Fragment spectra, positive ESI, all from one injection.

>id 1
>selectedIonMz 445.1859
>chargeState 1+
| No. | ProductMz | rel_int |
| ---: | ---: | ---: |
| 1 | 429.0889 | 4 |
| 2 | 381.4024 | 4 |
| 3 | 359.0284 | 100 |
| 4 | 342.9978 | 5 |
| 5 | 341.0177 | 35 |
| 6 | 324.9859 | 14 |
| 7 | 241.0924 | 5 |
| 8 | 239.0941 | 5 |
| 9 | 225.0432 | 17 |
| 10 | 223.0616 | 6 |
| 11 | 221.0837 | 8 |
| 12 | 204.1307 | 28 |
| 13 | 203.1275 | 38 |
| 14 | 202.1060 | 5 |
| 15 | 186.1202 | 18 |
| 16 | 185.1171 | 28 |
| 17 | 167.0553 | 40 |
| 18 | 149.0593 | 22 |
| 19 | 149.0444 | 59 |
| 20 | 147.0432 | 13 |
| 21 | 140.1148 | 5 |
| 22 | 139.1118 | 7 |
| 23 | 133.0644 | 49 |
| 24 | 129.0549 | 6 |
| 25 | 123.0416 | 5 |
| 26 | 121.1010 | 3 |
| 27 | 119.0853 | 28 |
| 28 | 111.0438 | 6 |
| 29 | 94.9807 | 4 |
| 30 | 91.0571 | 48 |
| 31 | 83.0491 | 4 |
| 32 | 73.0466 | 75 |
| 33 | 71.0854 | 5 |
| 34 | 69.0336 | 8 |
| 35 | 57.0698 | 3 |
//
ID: Reads as siloxane background ion. Estimated probability 0.95. tR 611 s.

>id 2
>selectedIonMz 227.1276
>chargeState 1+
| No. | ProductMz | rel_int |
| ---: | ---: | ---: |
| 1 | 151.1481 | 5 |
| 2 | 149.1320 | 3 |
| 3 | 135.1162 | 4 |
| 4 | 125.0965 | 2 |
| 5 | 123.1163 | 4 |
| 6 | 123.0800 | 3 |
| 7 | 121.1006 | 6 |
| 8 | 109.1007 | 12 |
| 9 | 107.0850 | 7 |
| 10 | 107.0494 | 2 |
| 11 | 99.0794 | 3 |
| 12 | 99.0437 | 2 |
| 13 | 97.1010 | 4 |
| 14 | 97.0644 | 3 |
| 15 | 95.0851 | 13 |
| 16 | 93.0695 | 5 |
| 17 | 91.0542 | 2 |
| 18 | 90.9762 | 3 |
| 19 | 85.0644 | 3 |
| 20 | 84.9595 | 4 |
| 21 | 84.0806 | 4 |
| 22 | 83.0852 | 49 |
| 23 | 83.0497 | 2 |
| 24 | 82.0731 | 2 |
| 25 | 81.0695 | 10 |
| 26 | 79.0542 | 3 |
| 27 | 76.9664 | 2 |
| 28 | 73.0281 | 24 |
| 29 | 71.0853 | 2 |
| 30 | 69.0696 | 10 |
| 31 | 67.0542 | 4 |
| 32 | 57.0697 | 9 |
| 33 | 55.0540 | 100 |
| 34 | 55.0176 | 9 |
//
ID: [M+H]+ of C12H18O4; a weak lead is 1,6-Bis(acryloyloxy)hexane, C=CC(=O)OCCCCCCOC(=O)C=C or something close to it. Estimated probability 0.50. tR 614 s.
Peak assignments: m/z 55.0176 C3H3O+; m/z 55.0540 C4H7+; m/z 57.0697 C4H9+; m/z 69.0696 C5H9+; m/z 73.0281 C3H5O2+; m/z 81.0695 C6H9+; m/z 83.0852 C6H11+; m/z 93.0695 C7H9+; m/z 95.0851 C7H11+; m/z 97.1010 C7H13+; m/z 107.0850 C8H11+; m/z 109.1007 C8H13+; m/z 121.1006 C9H13+; m/z 123.1163 C9H15+
Ranked candidates for C12H18O4 [M+H]+: 1,6-Bis(acryloyloxy)hexane, C=CC(=O)OCCCCCCOC(=O)C=C, p=0.18; (3-methyl-5-prop-2-enoyloxypentyl) prop-2-enoate, C=CC(=O)OCCC(C)CCOC(=O)C=C, p=0.04; not listed, p=0.78

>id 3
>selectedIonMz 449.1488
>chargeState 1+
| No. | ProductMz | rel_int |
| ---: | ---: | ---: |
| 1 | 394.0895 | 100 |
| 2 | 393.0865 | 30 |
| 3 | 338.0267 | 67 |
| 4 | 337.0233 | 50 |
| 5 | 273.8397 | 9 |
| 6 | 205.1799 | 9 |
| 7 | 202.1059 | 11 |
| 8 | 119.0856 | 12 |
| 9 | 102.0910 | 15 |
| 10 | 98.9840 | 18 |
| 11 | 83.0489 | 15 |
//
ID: Small ions: 119.0856 C9H11+, 102.0910 C5H12NO+, 83.0489 C5H7O+. tR 612 s.

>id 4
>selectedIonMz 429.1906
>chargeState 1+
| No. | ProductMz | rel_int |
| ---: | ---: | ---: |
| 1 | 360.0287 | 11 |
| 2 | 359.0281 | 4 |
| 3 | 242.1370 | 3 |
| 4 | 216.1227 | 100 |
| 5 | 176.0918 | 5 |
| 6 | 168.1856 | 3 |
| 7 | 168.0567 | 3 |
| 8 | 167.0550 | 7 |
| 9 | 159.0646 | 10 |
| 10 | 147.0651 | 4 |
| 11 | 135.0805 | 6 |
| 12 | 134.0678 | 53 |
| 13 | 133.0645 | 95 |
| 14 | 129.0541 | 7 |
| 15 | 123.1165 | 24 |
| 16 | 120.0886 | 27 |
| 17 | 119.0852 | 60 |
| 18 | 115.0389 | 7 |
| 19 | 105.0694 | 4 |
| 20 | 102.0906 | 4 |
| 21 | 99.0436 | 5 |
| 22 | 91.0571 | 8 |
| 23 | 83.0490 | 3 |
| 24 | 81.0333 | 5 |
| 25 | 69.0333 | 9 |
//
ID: The ion is C24H29O7+. This ion alone may not settle the call. Some main peaks are unassigned, so the spectrum may be mixed. tR 612 s.

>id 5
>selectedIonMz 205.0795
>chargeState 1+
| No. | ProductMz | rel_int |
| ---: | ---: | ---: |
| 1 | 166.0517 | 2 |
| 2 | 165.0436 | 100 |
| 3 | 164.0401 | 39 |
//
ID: Best ion formula, uncertain: C11H13N2S+. This scan alone may not settle the call. Some main peaks are unassigned, so the spectrum may be mixed. tR 612 s.

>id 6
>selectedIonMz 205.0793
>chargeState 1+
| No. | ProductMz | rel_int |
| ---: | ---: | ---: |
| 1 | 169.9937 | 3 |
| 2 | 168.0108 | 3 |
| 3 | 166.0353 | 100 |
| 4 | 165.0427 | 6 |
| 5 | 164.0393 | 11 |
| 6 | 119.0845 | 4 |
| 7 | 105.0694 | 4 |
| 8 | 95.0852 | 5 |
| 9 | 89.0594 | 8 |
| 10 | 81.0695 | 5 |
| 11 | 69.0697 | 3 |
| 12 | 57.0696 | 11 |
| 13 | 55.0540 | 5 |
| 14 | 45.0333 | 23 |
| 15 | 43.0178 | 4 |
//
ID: Best ion formula, uncertain: C11H13N2S+. This scan alone may not settle the call. Some main peaks are unassigned, so the spectrum may be mixed. tR 613 s.

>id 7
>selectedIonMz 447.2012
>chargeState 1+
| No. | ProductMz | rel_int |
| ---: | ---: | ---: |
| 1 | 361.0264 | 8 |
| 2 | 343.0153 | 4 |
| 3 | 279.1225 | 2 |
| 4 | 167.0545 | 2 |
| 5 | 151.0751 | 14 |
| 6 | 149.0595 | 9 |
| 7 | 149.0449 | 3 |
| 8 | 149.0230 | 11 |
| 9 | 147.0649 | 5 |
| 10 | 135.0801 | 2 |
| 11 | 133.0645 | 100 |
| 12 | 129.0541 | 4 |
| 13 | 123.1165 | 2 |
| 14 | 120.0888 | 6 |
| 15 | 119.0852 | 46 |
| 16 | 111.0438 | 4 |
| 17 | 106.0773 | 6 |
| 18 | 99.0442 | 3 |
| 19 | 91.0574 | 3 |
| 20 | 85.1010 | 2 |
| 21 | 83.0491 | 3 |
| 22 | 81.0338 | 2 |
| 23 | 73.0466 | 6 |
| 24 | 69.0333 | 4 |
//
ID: Likely formula C24H30O8 ([M+H]+, ion C24H31O8+). Estimated probability 0.71. tR 614 s.
Peak assignments: m/z 111.0438 C6H7O2+; m/z 119.0852 C9H11+; m/z 133.0645 C9H9O+; m/z 147.0649 C6H11O4+; m/z 149.0230 C8H5O3+; m/z 149.0595 C9H9O2+; m/z 151.0751 C9H11O2+
Ranked candidates for C24H30O8 [M+H]+: COc1ccc(C2OC3COC(c4ccc(C)c(C)c4)OC3C(C(O)CO)O2)cc1OC, p=0.11; COc1ccc(C2OCC3OC(c4ccc(C)c(C)c4)OC(C(O)CO)C3O2)cc1OC, p=0.09; not listed, p=0.80

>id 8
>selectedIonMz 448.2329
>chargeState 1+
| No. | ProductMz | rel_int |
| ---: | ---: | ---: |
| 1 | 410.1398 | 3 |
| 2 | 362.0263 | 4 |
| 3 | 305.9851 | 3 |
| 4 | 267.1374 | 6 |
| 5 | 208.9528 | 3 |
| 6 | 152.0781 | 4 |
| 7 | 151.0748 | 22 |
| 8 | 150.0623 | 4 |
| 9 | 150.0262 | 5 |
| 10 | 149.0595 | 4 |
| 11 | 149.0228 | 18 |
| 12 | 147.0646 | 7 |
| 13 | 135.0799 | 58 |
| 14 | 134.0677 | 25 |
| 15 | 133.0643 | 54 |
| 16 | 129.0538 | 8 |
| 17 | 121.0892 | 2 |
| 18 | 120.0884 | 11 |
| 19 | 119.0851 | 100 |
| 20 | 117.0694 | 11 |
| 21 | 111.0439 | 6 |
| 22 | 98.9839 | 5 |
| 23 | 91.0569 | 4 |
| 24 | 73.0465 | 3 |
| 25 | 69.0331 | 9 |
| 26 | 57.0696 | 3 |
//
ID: Best ion formula, uncertain: C24H34NO7+. Estimated probability 0.68. tR 612 s.
Peak assignments: m/z 69.0331 C4H5O+; m/z 111.0439 C6H7O2+; m/z 117.0694 C9H9+; m/z 119.0851 C9H11+; m/z 129.0538 C6H9O3+; m/z 133.0643 C9H9O+; m/z 135.0799 C9H11O+; m/z 147.0646 C6H11O4+; m/z 149.0228 C8H5O3+; m/z 149.0595 C9H9O2+; m/z 151.0748 C9H11O2+; m/z 267.1374 C18H19O2+

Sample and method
Sample origin: Homo sapiens
Instrument: Orbitrap Eclipse
Sample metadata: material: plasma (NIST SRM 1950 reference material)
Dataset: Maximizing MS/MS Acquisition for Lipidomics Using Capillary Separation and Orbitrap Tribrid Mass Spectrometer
Keywords: lipidomics, nanoLC, tribrid instrument
MassIVE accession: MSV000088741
